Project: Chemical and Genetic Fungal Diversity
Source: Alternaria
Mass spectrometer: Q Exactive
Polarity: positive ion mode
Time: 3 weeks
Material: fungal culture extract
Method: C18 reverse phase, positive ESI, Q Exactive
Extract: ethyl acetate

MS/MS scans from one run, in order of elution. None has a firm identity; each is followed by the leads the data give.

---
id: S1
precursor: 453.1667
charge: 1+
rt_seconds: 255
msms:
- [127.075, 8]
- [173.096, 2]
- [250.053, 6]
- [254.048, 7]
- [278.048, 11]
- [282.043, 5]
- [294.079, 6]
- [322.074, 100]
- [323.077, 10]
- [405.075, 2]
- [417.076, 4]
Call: Tentative composition C24H30KO6+. This ion alone may not settle the call.

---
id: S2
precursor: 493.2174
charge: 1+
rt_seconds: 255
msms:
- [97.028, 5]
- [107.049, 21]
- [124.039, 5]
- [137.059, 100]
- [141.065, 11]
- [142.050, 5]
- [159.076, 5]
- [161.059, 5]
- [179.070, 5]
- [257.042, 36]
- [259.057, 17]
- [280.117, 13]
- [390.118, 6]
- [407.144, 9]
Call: Low-mass fragments fit 142.050 C6H8NO3+, 141.065 C6H9N2O2+, 137.059 C8H9O2+, 107.049 C7H7O+, 97.028 C5H5O2+.

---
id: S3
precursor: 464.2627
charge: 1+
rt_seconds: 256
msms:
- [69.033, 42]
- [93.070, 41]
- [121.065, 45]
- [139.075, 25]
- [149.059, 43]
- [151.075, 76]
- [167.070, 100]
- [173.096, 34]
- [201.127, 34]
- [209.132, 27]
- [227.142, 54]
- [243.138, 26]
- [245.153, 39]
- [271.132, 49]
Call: C25H38NO7+; most likely C25H34O7 as [M+NH4]+. No structure assigned.

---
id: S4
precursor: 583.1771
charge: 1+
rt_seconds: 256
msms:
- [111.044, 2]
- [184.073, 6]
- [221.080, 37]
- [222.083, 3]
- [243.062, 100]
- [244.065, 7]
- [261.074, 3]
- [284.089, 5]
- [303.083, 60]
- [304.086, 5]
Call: Tentative composition C28H32NaO12+.

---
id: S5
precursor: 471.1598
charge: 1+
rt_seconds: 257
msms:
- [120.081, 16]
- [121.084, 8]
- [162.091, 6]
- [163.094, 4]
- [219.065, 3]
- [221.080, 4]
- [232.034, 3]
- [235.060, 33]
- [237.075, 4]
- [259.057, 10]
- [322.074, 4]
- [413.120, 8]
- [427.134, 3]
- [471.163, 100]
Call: Low-mass fragments fit 120.081 C8H10N+.

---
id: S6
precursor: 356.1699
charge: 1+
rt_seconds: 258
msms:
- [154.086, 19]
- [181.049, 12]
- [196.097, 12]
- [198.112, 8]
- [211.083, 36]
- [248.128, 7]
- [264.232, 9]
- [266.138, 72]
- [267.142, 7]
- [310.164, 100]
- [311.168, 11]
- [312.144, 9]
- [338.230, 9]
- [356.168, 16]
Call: Tentative composition C17H26NO7+.

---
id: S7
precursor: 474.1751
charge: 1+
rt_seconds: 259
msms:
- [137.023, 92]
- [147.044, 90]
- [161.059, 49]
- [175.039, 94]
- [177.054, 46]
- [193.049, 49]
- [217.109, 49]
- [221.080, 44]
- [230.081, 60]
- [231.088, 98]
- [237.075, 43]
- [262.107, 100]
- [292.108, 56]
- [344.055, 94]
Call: Unassigned.

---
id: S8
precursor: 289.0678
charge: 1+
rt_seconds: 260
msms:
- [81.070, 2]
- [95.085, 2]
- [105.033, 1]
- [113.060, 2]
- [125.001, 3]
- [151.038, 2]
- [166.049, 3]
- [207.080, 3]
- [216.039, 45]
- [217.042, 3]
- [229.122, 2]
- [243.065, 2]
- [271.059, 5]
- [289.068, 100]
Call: Tentative composition C13H14NaO6+.

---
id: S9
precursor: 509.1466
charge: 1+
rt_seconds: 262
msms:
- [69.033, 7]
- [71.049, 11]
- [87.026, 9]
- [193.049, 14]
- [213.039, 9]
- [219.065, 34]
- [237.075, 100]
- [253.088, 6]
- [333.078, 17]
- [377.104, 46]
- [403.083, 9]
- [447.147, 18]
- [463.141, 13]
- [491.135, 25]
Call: Tentative formulas, best first: C26H26N2O7P+, score 0.38. Precursor loses H2O to 491.135, CH2O2 to 463.141, C5H8O4 to 377.104. Low-mass fragments fit 71.049 C4H7O+, 69.033 C4H5O+.

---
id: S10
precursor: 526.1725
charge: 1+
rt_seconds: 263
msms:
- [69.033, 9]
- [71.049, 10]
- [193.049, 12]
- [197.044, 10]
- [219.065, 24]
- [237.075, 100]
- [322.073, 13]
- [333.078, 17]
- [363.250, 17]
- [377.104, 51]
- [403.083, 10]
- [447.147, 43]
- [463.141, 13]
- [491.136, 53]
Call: Tentative formulas, best first: C26H29N3O7P+, score 0.57; C31H25N3NaO4+, score 0.10. Top candidate: [M+H]+ of C26H28N3O7P. Precursor loses H2O + NH3 to 491.136. Low-mass fragments fit 71.049 C4H7O+, 69.033 C4H5O+.

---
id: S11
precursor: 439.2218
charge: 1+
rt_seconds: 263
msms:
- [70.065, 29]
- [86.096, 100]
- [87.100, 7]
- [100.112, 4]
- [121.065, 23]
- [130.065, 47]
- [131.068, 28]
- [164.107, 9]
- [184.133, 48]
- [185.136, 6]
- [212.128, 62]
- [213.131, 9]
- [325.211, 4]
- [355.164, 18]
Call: C25H31N2O5+; most likely C25H30N2O5 as [M+H]+. No structure assigned.

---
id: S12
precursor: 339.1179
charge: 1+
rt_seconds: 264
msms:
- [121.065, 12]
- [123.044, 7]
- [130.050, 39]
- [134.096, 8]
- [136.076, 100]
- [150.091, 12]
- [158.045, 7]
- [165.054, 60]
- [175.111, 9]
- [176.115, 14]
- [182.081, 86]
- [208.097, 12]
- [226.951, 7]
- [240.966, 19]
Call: C15H19N2O7+; most likely C15H18N2O7 as [M+H]+. No structure assigned.

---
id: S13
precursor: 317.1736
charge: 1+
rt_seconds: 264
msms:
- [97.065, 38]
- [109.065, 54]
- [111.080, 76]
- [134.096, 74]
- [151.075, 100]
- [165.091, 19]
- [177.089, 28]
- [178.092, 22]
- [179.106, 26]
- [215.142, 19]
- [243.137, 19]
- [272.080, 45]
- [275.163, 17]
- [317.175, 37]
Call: C19H25O4+; most likely C19H24O4 as [M+H]+. No structure assigned.

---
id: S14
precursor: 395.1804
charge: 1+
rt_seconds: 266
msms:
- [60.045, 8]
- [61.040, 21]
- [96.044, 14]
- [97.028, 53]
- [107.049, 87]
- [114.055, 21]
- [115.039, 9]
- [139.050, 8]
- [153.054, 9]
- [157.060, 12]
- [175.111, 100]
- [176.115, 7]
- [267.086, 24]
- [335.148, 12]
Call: Tentative composition C19H27N2O7+.

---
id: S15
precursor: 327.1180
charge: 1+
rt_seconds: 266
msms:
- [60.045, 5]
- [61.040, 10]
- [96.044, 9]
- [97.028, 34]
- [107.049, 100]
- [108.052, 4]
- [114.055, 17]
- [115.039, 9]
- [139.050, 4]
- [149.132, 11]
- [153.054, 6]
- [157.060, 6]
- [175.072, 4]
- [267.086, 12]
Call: C14H19N2O7+; most likely C14H18N2O7 as [M+H]+. No structure assigned.

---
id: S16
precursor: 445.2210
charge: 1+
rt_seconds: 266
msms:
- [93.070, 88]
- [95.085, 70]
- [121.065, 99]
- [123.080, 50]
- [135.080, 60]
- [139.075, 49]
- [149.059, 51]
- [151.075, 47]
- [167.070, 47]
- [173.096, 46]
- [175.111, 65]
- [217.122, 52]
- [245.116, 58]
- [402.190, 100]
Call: Ion formula C25H33O7+; adduct and structure open.

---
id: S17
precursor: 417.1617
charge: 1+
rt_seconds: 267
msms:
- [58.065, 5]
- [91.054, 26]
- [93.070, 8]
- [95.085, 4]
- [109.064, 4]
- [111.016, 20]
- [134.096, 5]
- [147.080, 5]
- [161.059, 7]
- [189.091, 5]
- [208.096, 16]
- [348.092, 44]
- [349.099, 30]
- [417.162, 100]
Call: Precursor loses C5H8 to 349.099. Low-mass fragments fit 134.096 C9H12N+, 95.085 C7H11+, 93.070 C7H9+, 91.054 C7H7+, 58.065 C3H8N+.

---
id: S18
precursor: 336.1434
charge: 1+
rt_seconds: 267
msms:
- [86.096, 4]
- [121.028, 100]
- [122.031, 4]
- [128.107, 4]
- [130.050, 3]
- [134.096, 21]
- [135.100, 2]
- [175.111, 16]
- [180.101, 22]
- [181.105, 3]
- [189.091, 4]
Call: C17H22NO6+; most likely C17H21NO6 as [M+H]+. No structure assigned.

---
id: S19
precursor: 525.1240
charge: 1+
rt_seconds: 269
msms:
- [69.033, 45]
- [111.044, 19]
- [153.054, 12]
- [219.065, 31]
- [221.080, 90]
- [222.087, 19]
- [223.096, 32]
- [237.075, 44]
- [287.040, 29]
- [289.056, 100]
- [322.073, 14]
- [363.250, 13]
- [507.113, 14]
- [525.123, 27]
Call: Tentative formulas, best first: C24H21N4O10+, score 0.25. Precursor loses H2O to 507.113. Low-mass fragments fit 153.054 C8H9O3+, 111.044 C6H7O2+, 69.033 C4H5O+.

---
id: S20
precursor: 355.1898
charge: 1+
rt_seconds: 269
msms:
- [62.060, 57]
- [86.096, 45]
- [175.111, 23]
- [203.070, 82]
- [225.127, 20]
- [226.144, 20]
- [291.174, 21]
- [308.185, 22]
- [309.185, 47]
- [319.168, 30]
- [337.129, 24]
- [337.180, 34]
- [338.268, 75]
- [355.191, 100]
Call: Precursor loses H2O to 337.180, 2 H2O to 319.168, CH2O2 to 309.185, CH2O2 + H2O to 291.174. Low-mass fragments fit 86.096 C5H12N+, 62.060 C2H8NO+.

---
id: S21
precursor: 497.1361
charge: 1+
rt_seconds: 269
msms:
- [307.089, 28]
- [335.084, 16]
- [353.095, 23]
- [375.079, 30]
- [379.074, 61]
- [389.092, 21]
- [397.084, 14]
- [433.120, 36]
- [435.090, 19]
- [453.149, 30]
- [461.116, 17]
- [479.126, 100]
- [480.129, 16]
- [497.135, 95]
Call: Tentative formulas, best first: C25H25N2O7S+, score 0.61; C17H29N4O9S2+, score 0.13. Top candidate: [M+H]+ of C25H24N2O7S. Precursor loses H2O to 479.126, 2 H2O to 461.116, CH2O2 + H2O to 433.120, C6H10O5 to 335.084.

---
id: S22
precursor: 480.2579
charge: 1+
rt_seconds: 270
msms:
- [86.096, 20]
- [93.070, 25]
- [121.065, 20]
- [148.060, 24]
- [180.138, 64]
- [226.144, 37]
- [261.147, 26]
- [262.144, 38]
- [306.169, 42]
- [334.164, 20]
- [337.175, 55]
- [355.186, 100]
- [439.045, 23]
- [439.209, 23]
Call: Tentative composition C25H38NO8+.

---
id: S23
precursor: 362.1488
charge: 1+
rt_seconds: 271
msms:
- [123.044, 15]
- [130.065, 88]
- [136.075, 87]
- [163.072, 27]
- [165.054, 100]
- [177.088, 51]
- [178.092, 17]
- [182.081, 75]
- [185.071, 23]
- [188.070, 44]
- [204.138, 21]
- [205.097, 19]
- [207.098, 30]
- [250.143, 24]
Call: [M+H]+ of C21H19N3O3, probably Indole-3-acetyl-L-tryptophan, O=C(Cc1c[nH]c2ccccc12)NC(Cc1c[nH]c2ccccc12)C(=O)O.
Possible structures for C21H19N3O3 [M+H]+ (probability): Indole-3-acetyl-L-tryptophan, O=C(Cc1c[nH]c2ccccc12)NC(Cc1c[nH]c2ccccc12)C(=O)O: 71%; not listed: 29%

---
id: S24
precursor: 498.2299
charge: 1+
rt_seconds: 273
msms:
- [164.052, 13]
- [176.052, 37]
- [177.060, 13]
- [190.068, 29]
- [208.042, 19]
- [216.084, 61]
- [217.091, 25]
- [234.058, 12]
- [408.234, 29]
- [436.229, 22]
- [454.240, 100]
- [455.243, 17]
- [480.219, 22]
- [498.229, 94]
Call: Tentative formulas, best first: C28H36NO5S+, score 0.88. Precursor loses H2O to 480.219, CO2 to 454.240.

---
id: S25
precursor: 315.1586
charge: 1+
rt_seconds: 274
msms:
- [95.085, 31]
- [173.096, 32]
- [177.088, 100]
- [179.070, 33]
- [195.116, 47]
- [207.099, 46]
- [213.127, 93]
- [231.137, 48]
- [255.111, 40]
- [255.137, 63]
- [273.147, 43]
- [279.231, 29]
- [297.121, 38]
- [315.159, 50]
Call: Ion formula C19H23O4+; adduct and structure open.

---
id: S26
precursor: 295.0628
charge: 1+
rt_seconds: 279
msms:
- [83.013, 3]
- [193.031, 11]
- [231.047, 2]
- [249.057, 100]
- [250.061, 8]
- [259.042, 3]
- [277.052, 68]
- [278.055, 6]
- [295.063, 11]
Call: Tentatively MSA-2, COc1cc2cc(C(=O)CCC(=O)O)sc2cc1OC or a related isomer (C14H14O5S, [M+H]+).
Possible structures for C14H14O5S [M+H]+ (probability): MSA-2, COc1cc2cc(C(=O)CCC(=O)O)sc2cc1OC: 11%; not listed: 89%

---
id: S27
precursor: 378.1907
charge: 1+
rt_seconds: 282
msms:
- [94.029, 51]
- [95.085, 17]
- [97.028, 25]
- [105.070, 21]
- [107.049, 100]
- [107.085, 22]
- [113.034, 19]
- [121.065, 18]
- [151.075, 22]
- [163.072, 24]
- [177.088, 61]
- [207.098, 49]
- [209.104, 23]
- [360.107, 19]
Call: Tentative composition C20H28NO6+. A better scan would help confirm this.

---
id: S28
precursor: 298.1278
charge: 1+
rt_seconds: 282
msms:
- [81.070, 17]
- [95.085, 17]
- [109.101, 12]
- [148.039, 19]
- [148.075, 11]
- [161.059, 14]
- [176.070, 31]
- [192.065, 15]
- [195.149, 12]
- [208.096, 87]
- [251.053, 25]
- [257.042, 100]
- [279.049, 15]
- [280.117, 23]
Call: Tentative composition C14H20NO6+.

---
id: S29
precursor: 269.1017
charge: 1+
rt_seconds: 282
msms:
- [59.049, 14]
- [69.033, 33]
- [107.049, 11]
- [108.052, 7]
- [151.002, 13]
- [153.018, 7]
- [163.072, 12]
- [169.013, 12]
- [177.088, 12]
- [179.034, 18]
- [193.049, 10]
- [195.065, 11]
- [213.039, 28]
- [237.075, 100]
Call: Tentative composition C13H17O6+.
